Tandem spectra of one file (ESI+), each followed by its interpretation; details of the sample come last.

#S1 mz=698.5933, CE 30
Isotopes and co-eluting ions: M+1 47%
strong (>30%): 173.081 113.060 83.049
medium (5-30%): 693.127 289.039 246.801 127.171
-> Ion formula probably C41H80NO7+. A better scan would help confirm this. (p = 0.70). Elutes at 14.9 min.

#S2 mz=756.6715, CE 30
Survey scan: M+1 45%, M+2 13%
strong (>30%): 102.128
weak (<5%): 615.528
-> Ion formula probably C45H90NO7+. A better scan would help confirm this. (p = 0.72). Elutes at 14.9 min.

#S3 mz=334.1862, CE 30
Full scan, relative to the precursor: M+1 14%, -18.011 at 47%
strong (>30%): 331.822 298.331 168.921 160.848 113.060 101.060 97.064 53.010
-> Ion formula C15H28NO7+; adduct and structure open. A better scan would help confirm this. Much of the strong signal is not assigned to this ion. Elutes at 14.9 min.

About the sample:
Organism: Caenorhabditis elegans
MS platform: Thermo Orbitrap ID-X Tribrid
Time: day 1 adult
Material: whole worms (day 1 adults)
Genotype: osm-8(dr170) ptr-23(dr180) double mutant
Method: positive mode lipidomics, C18
Medium: NGM plates with OP50, 51 mM NaCl
Sample: sample source: C.Elegans tissue
Study: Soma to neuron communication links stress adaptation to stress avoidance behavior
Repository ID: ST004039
